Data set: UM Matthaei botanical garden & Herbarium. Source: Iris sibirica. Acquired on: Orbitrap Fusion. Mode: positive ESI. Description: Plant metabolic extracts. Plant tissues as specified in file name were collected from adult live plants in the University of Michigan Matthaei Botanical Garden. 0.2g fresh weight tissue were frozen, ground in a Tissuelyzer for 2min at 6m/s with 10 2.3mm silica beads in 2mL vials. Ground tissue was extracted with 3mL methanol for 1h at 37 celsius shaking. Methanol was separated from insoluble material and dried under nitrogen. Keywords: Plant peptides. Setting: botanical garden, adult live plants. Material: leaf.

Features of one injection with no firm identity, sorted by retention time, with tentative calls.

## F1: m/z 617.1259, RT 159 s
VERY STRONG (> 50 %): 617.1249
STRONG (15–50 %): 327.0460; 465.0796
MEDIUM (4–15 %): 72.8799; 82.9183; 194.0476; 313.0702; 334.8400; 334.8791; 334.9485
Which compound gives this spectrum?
Tentative composition C30H26NaO13+. A better scan would help confirm this.

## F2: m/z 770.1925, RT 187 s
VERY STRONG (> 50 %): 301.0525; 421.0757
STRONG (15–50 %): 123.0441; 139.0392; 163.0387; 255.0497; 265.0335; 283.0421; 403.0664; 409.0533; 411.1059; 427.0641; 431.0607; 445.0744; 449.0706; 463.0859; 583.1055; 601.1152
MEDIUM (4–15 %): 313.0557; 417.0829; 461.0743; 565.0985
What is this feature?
Tentative composition C36H36NO18+. (p = 0.80).
Assigned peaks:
123.0441 = C7H7O2+
139.0392 = C7H7O3+
163.0387 = C9H7O3+
255.0497 = C11H11O7+
265.0335 = C12H9O7+
313.0557 = C13H13O9+
403.0664 = C19H15O10+
421.0757 = C19H17O11+
431.0607 = C20H15O11+
449.0706 = C20H17O12+
461.0743 = C24H15NO9+•
463.0859 = C21H19O12+
565.0985 = C28H21O13+

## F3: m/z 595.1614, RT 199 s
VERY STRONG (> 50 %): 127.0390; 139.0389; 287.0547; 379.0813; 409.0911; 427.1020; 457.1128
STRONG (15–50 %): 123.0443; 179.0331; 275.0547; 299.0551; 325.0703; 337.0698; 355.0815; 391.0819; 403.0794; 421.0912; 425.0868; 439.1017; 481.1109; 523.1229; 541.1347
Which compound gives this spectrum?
Tentative composition C25H32NaO15+. A better scan would help confirm this. (p = 0.84).
Assigned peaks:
123.0443 = C7H7O2+
127.0390 = C6H7O3+
139.0389 = C7H7O3+
179.0331 = C9H7O4+
275.0547 = C14H11O6+
287.0547 = C15H11O6+
299.0551 = C16H11O6+
325.0703 = C18H13O6+
391.0819 = C22H15O7+
409.0911 = C22H17O8+ (C3H15NaO7 lost)
421.0912 = C23H17O8+ (C2H15NaO7 lost)
425.0868 = C22H17O9+ (C3H15NaO6 lost)
427.1020 = C22H19O9+ (C3H13NaO6 lost)
439.1017 = C23H19O9+ (C2H13NaO6 lost)
457.1128 = C23H21O10+ (C2H11NaO5 lost)
Chance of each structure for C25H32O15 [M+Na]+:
COc1cc(-c2c(C)cc(OC3OC(CO)C(O)C(O)C3O)cc2OC2OC(CO)C(O)C(O)C2O)oc(=O)c1 0.20
something else 0.80

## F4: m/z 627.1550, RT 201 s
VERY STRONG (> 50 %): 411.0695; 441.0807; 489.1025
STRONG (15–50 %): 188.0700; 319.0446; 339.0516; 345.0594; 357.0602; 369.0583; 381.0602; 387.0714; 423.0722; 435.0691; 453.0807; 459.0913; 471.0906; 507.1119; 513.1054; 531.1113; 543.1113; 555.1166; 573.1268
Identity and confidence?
Tentatively O=c1cc(-c2cc(O)c(O)c(O)c2)oc2c(C3OC(CO)C(O)C(O)C3O)c(O)c(C3OC(CO)C(O)C(O)C3O)c(O)c12 or a related isomer (C27H30O17, [M+H]+).

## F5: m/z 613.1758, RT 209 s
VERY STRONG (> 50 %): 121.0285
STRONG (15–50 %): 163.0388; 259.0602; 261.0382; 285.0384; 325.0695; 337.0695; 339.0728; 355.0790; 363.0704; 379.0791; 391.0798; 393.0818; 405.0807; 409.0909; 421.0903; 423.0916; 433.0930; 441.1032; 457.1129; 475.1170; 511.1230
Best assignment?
Tentatively O=C(CC(=O)c1c(O)c(C2OC(CO)C(O)C(O)C2O)c(O)c(C2OC(CO)C(O)C(O)C2O)c1O)c1ccc(O)cc1 or a related isomer (C27H32O16, [M+H]+).

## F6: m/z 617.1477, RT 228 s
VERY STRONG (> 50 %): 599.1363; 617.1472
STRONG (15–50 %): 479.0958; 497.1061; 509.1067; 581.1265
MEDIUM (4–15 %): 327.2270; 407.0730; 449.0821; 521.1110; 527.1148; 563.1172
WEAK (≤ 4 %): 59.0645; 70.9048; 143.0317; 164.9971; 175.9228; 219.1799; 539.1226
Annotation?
Likely Vicenin 2, O=c1cc(-c2ccc(O)cc2)oc2c(C3OC(CO)C(O)C(O)C3O)c(O)c(C3OC(CO)C(O)C(O)C3O)c(O)c12 (C27H30O15, [M+Na]+). (p = 0.82).
Assigned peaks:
407.0730 = C20H16NaO8+
479.0958 = C23H20NaO10+ (C4H10O5 lost)
497.1061 = C23H22NaO11+ (C4H8O4 lost)
527.1148 = C24H24NaO12+ (C3H6O3 lost)
599.1363 = C27H28NaO14+ (H2O lost)
617.1472 = precursor
Chance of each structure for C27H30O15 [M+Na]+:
Vicenin 2, O=c1cc(-c2ccc(O)cc2)oc2c(C3OC(CO)C(O)C(O)C3O)c(O)c(C3OC(CO)C(O)C(O)C3O)c(O)c12 0.82
O=c1c(-c2ccc(O)cc2)coc2c(C3OC(CO)C(O)C(O)C3O)c(O)c(C3OC(CO)C(O)C(O)C3O)c(O)c12 0.04
something else 0.14

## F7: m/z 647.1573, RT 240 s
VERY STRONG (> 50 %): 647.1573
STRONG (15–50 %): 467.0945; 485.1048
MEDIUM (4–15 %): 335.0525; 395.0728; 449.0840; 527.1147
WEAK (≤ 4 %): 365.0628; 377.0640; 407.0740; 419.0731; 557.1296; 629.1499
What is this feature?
Ion C28H32NaO16+, likely [M+Na]+ of C28H32O16; structure open. (p = 0.99).
Assigned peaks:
335.0525 = C17H12NaO6+
365.0628 = C18H14NaO7+
395.0728 = C19H16NaO8+
449.0840 = C22H18NaO9+ (C6H14O7 lost)
467.0945 = C22H20NaO10+ (C6H12O6 lost)
485.1048 = C22H22NaO11+ (C6H10O5 lost)
527.1147 = C24H24NaO12+ (C4H8O4 lost)
647.1573 = precursor
Chance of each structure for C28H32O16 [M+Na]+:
7-O-glucosylisoscoparin, COc1cc(-c2cc(=O)c3c(O)c(C4OC(CO)C(O)C(O)C4O)c(OC4OC(CO)C(O)C(O)C4O)cc3o2)ccc1O 0.10
Isoscoparin 2''-O-glucoside, COc1cc(-c2cc(=O)c3c(O)c(C4OC(CO)C(O)C(O)C4OC4OC(CO)C(O)C(O)C4O)c(O)cc3o2)ccc1O 0.03
something else 0.87

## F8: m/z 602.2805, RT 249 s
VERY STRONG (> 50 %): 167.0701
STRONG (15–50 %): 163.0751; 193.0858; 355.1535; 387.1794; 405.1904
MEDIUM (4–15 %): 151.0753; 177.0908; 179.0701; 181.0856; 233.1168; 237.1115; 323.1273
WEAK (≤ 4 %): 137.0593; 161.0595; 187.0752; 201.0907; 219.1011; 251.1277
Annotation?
Tentatively COc1cc(CC(CO)C(COC2OC(CO)C(O)C(O)C2O)Cc2cc(OC)c(O)c(OC)c2)cc(OC)c1O or a related isomer (C28H40O13, [M+NH4]+). Class: Lignan glycosides. (p = 0.51).
Assigned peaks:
151.0753 = C9H11O2+
163.0751 = C10H11O2+
167.0701 = C9H11O3+
177.0908 = C11H13O2+
179.0701 = C10H11O3+
181.0856 = C10H13O3+
193.0858 = C11H13O3+
233.1168 = C14H17O3+
237.1115 = C13H17O4+
323.1273 = C20H19O4+
405.1904 = C22H29O7+ (C6H15NO6 lost)
Chance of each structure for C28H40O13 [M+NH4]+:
COc1cc(CC(CO)C(COC2OC(CO)C(O)C(O)C2O)Cc2cc(OC)c(O)c(OC)c2)cc(OC)c1O 0.23
COCC(Cc1cc(OC)c(O)c(OC)c1)C(COC1OC(CO)C(O)C(O)C1O)Cc1cc(O)c(O)c(OC)c1 0.04
COc1cc(CC(CO)C(CO)Cc2cc(OC)c(OC3OC(CO)C(O)C(O)C3O)c(OC)c2)cc(OC)c1O 0.03
something else 0.70

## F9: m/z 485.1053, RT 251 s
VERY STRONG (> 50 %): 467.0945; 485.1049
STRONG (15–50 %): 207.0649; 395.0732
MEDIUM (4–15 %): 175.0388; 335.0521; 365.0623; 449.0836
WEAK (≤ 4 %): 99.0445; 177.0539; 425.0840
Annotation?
[M+Na]+ of C22H22O11; probably Isoscoparin, COc1cc(-c2cc(=O)c3c(O)c(C4OC(CO)C(O)C(O)C4O)c(O)cc3o2)ccc1O or a near isomer. (p = 0.75).
Assigned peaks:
175.0388 = C10H7O3+
207.0649 = C11H11O4+
335.0521 = C17H12NaO6+ (C5H10O5 lost)
365.0623 = C18H14NaO7+ (C4H8O4 lost)
395.0732 = C19H16NaO8+ (C3H6O3 lost)
467.0945 = C22H20NaO10+ (H2O lost)
485.1049 = precursor
Chance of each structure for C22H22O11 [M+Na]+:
Isoscoparin, COc1cc(-c2cc(=O)c3c(O)c(C4OC(CO)C(O)C(O)C4O)c(O)cc3o2)ccc1O 0.09
Swertiajaponin, COc1cc2oc(-c3ccc(O)c(O)c3)cc(=O)c2c(O)c1C1OC(CO)C(O)C(O)C1O 0.04
something else 0.87

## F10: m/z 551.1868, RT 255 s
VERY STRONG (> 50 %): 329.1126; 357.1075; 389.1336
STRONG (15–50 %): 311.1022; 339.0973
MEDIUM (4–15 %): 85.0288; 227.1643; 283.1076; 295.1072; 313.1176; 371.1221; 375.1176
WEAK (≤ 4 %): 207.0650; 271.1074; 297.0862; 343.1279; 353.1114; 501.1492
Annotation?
Precursor loses C6H10O5 to 389.1336. Tentative formulas, best first: C25H31N2O12+ (score 0.49, explains 100%); C17H35N4O14S+ (score 0.10, explains 100%).

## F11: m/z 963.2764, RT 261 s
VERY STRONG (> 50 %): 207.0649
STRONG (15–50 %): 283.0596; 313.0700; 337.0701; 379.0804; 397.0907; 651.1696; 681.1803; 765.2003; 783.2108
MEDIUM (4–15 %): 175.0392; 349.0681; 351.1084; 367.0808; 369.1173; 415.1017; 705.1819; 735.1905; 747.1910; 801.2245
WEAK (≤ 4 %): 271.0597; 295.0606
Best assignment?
Ion C44H51O24+, likely [M+H]+ of C44H50O24; structure open. Class: Flavonoids. (p = 0.88).
Assigned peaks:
175.0392 = C10H7O3+
207.0649 = C11H11O4+
283.0596 = C16H11O5+
313.0700 = C17H13O6+
337.0701 = C19H13O6+
351.1084 = C17H19O8+
367.0808 = C20H15O7+
369.1173 = C17H21O9+
379.0804 = C21H15O7+
397.0907 = C21H17O8+
415.1017 = C21H19O9+
651.1696 = C33H31O14+
681.1803 = C34H33O15+
705.1819 = C36H33O15+
735.1905 = C37H35O16+
765.2003 = C38H37O17+ (C6H14O7 lost)
783.2108 = C38H39O18+ (C6H12O6 lost)
801.2245 = C38H41O19+ (C6H10O5 lost)

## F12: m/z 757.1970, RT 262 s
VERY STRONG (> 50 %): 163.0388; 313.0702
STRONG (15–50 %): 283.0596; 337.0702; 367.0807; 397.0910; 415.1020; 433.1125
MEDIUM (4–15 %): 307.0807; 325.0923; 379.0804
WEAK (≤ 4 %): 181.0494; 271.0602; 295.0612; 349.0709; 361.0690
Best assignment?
Tentatively O=C(C=Cc1ccc(O)c(O)c1)OCC1OC(OC2C(c3c(O)cc4oc(-c5ccc(O)cc5)cc(=O)c4c3O)OC(CO)C(O)C2O)C(O)C(O)C1O or a related isomer (C36H36O18, [M+H]+). Class: Flavonoids. (p = 0.53).
Assigned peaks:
163.0388 = C9H7O3+
283.0596 = C16H11O5+
307.0807 = C15H15O7+
313.0702 = C17H13O6+
325.0923 = C15H17O8+
337.0702 = C19H13O6+
367.0807 = C20H15O7+
379.0804 = C21H15O7+
397.0910 = C21H17O8+
415.1020 = C21H19O9+
433.1125 = C21H21O10+
Chance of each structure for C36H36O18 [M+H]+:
O=C(C=Cc1ccc(O)c(O)c1)OCC1OC(OC2C(c3c(O)cc4oc(-c5ccc(O)cc5)cc(=O)c4c3O)OC(CO)C(O)C2O)C(O)C(O)C1O 0.23
Isovitexin 7-O-(6'''-caffeoyl)-glucopyranoside, O=C(C=Cc1ccc(O)c(O)c1)OCC1OC(Oc2cc3oc(-c4ccc(O)cc4)cc(=O)c3c(O)c2C2OC(CO)C(O)C(O)C2O)C(O)C(O)C1O 0.08
something else 0.69

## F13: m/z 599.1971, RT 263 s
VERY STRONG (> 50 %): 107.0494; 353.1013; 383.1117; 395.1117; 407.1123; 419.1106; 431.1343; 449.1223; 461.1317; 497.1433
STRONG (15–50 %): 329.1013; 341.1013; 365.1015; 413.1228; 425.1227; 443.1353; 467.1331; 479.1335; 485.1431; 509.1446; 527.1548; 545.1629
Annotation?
[M+H]+ of C27H34O15; best candidate, uncertain: Phloretin + C-Hex, C-Hex, O=C(CCc1ccc(O)cc1)c1c(O)c(C2OC(CO)C(O)C(O)C2O)c(O)c(C2OC(CO)C(O)C(O)C2O)c1O.

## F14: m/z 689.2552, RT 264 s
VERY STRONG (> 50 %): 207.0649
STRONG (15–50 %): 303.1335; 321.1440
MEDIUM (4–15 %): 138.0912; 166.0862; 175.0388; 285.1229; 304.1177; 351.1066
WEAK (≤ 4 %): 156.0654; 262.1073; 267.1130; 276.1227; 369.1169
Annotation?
Small ions: 166.0862 C9H12NO2+. Tentative formulas, best first: C33H41N2O14+ (score 0.35, explains 96%).

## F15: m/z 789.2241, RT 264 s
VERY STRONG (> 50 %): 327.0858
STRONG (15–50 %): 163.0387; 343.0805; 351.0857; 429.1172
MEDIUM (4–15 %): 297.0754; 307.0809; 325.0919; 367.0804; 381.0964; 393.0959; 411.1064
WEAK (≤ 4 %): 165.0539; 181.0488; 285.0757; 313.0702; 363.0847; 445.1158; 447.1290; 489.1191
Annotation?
Ion C37H41O19+, likely [M+H]+ of C37H40O19; structure open. A better scan would help confirm this. (p = 0.82).
Assigned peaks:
163.0387 = C9H7O3+
297.0754 = C17H13O5+
307.0809 = C15H15O7+
325.0919 = C15H17O8+
327.0858 = C18H15O6+
343.0805 = C18H15O7+
351.0857 = C20H15O6+
367.0804 = C20H15O7+
381.0964 = C21H17O7+
393.0959 = C22H17O7+
411.1064 = C22H19O8+
429.1172 = C22H21O9+

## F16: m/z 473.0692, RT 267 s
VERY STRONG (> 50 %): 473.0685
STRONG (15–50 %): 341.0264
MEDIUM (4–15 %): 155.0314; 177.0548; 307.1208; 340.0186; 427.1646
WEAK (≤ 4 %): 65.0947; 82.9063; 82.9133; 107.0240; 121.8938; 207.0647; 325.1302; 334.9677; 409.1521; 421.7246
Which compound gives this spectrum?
Ion C20H18NaO12+, likely [M+Na]+ of C20H18O12; structure open. (p = 0.87).
Assigned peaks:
155.0314 = C5H8NaO4+
177.0548 = C10H9O3+
207.0647 = C11H11O4+
340.0186 = C15H9NaO8+•
341.0264 = C15H10NaO8+ (C5H8O4 lost)
473.0685 = precursor
Chance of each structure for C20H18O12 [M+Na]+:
O=c1c(O)c(-c2cc(O)c(O)c(OC3OC(CO)C(O)C3O)c2)oc2cc(O)cc(O)c12 0.13
Betmidin, O=c1c(OC2OC(CO)C(O)C2O)c(-c2cc(O)c(O)c(O)c2)oc2cc(O)cc(O)c12 0.05
Myricetin-3-O-xyloside, O=c1c(OC2OCC(O)C(O)C2O)c(-c2cc(O)c(O)c(O)c2)oc2cc(O)cc(O)c12 0.04
something else 0.78

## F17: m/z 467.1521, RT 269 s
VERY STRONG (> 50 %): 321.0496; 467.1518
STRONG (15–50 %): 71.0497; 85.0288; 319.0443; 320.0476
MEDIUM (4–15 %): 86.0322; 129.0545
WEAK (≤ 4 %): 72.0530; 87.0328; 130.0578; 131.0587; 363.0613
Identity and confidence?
Composition C20H28NaO11+; not identified further. Another ion of the same compound would help confirm this.

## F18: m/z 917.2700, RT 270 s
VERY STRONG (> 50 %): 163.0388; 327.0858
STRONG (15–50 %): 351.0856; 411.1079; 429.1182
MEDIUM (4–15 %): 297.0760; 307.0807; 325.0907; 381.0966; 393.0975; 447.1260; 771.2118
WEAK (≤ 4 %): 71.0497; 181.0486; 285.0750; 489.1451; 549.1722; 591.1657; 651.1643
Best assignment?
Tentative composition C43H49O22+. Class: Flavonoids. (p = 0.75).
Assigned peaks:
163.0388 = C9H7O3+
297.0760 = C17H13O5+
307.0807 = C15H15O7+
327.0858 = C18H15O6+
351.0856 = C20H15O6+
381.0966 = C21H17O7+
393.0975 = C22H17O7+
411.1079 = C22H19O8+
429.1182 = C22H21O9+
771.2118 = C37H39O18+ (C6H10O4 lost)

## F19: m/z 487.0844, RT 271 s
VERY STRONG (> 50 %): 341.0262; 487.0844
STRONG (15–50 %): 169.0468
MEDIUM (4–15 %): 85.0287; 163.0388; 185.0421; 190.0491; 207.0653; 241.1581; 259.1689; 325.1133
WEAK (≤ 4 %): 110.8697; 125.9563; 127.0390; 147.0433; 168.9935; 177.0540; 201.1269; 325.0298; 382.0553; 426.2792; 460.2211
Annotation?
[M+Na]+ of C21H20O12; probably Myricitrin, CC1OC(Oc2c(-c3cc(O)c(O)c(O)c3)oc3cc(O)cc(O)c3c2=O)C(O)C(O)C1O or a near isomer. Class: Flavonoids. (p = 0.79).
Assigned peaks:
85.0287 = C4H5O2+
163.0388 = C9H7O3+
169.0468 = C6H10NaO4+
185.0421 = C6H10NaO5+
207.0653 = C11H11O4+
341.0262 = C15H10NaO8+ (C6H10O4 lost)
487.0844 = precursor
Chance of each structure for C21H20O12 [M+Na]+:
Myricitrin, CC1OC(Oc2c(-c3cc(O)c(O)c(O)c3)oc3cc(O)cc(O)c3c2=O)C(O)C(O)C1O 0.79
something else 0.21

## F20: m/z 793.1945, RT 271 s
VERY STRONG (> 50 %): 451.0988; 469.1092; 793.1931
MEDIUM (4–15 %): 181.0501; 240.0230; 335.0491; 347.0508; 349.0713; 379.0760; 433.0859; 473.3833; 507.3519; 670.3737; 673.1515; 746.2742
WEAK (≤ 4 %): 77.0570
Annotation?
Tentatively isovitexin 7-O-[isoferuloyl]-glucoside, COc1ccc(C=CC(=O)OCC2OC(Oc3cc4oc(-c5ccc(O)cc5)cc(=O)c4c(O)c3C3OC(CO)C(O)C(O)C3O)C(O)C(O)C2O)cc1O or a related isomer (C37H38O18, [M+Na]+). Class: Flavonoids. (p = 0.52).
Assigned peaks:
181.0501 = C9H9O4+
349.0713 = C20H13O6+
451.0988 = C22H20NaO9+
469.1092 = C22H22NaO10+
673.1515 = C33H30NaO14+ (C4H8O4 lost)
793.1931 = precursor

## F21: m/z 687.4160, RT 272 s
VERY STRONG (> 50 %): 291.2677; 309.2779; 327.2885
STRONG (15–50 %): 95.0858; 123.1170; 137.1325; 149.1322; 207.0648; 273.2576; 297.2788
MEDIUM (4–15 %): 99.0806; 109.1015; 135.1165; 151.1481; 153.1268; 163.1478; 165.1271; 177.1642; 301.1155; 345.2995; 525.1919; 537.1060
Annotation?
Ion C32H63O15+, likely [M+H]+ of C32H62O15; structure open. (p = 0.77).
Assigned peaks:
95.0858 = C7H11+
99.0806 = C6H11O+
109.1015 = C8H13+
123.1170 = C9H15+
135.1165 = C10H15+
137.1325 = C10H17+
149.1322 = C11H17+
151.1481 = C11H19+
153.1268 = C10H17O+
163.1478 = C12H19+
165.1271 = C11H17O+
177.1642 = C13H21+
207.0648 = C11H11O4+
273.2576 = C20H33+
291.2677 = C20H35O+
297.2788 = C19H37O2+
309.2779 = C20H37O2+
327.2885 = C20H39O3+
345.2995 = C20H41O4+

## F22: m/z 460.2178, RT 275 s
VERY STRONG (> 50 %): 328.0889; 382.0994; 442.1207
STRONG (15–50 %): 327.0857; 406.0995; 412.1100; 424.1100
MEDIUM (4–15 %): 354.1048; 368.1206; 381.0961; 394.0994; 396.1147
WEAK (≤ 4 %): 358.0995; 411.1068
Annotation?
Composition C21H34NO10+; not identified further. A better scan would help confirm this. Much of the strong signal is not assigned to this ion.
